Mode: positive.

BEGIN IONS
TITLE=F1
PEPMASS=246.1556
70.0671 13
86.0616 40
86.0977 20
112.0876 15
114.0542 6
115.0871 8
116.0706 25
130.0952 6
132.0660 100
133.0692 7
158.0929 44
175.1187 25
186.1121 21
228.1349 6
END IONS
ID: Tentative composition C9H20N5O3+. Class: Carboxylic acids and derivatives. RT 25 s.
Peak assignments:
86.0977: C5H12N+
112.0876: C5H10N3+
115.0871: C5H11N2O+
116.0706: C5H10NO2+
132.0660: C5H10NO3+
158.0929: C6H12N3O2+ loss of C3H8N2O
175.1187: C6H15N4O2+ loss of C3H5NO
Structure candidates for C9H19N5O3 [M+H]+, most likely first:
0.15 alanylarginine, CC(N)C(=O)NC(CCCN=C(N)N)C(=O)O
0.85 something else

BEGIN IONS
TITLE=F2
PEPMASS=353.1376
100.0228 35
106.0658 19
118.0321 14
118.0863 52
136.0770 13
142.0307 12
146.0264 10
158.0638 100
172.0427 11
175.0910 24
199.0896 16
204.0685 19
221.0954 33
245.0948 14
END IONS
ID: Mass differences fit C5H8O4 to 221.0954. Fragments with one fitting formula: 118.0863 C5H12NO2+, 106.0658 C7H8N+. RT 28 s.

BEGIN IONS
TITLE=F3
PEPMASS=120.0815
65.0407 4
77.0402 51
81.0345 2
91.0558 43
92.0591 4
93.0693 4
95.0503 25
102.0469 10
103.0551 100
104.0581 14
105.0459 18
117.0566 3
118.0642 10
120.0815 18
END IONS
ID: Mass differences fit NH3 to 103.0551. Fragments with one fitting formula: 103.0551 C8H7+. RT 29 s.

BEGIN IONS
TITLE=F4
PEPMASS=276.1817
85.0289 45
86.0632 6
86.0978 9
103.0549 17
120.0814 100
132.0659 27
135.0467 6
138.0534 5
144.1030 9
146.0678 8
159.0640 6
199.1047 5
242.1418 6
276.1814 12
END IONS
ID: Probably CAR 6:0;O, C13H25NO5, as [M+H]+. RT 33 s.
Peak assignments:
85.0289: C4H5O2+
103.0549: C8H7+
120.0814: C8H10N+
132.0659: C5H10NO3+
144.1030: C7H14NO2+
276.1814: C13H26NO5+ precursor

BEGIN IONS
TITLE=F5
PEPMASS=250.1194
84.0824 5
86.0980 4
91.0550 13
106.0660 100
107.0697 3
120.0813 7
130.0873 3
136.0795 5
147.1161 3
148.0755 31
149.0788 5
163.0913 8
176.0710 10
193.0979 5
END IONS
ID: Fragments with one fitting formula: 120.0813 C8H10N+, 106.0660 C7H8N+, 91.0550 C7H7+. RT 35 s.

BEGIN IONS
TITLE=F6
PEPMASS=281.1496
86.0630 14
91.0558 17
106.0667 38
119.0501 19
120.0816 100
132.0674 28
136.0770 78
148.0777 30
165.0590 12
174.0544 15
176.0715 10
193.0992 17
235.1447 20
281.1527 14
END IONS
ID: Likely formula C14H20N2O4 ([M+H]+, ion C14H21N2O4+). RT 38 s.
Peak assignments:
119.0501: C8H7O+
120.0816: C8H10N+
136.0770: C8H10NO+
176.0715: C10H10NO2+
235.1447: C13H19N2O2+ loss of CH2O2
281.1527: C14H21N2O4+ precursor
Structure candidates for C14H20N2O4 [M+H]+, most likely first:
0.04 CCCC(N)C(=O)NC(Cc1ccc(O)cc1)C(=O)O
0.03 Tyrosyl-Valine, CC(C)C(NC(=O)C(N)Cc1ccc(O)cc1)C(=O)O
0.03 CCCC(NC(=O)C(N)Cc1ccc(O)cc1)C(=O)O (in silico)
0.90 something else

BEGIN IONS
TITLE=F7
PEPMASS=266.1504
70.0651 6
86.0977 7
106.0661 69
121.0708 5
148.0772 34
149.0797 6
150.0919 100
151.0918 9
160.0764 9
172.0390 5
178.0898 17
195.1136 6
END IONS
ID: Likely formula C13H19N3O3 ([M+H]+, ion C13H20N3O3+). RT 38 s.
Peak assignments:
70.0651: C4H8N+
86.0977: C5H12N+
106.0661: C7H8N+
148.0772: C9H10NO+
150.0919: C9H12NO+
160.0764: C10H10NO+
195.1136: C10H15N2O2+ loss of C3H5NO

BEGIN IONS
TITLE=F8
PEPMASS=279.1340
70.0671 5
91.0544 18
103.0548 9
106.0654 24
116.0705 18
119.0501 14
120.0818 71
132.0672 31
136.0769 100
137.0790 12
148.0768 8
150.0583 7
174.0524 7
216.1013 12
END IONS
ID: [M+H]+ of C14H18N2O4; a weak lead is tyrosyl-proline, NC(Cc1ccc(O)cc1)C(=O)N1CCCC1C(=O)O or something close to it. RT 39 s.
Peak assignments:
91.0544: C7H7+
103.0548: C8H7+
106.0654: C7H8N+
116.0705: C5H10NO2+
119.0501: C8H7O+
120.0818: C8H10N+
136.0769: C8H10NO+
148.0768: C9H10NO+
Structure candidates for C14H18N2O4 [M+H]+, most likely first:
0.65 tyrosyl-proline, NC(Cc1ccc(O)cc1)C(=O)N1CCCC1C(=O)O
0.04 NC(Cc1ccccc1)C(=O)N1CC(O)CC1C(=O)O
0.31 something else

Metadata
Organism or sample type: Acinonyx jubatus
Instrument: maXis
Method: C18 UHPLC, maXis Q-TOF, positive mode
Treatment: diet transition phase 3
Material: feces
Extract: 50% methanol
Title: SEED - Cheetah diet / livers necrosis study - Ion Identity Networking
Tags: cheetah, liver, diet, food, fecal
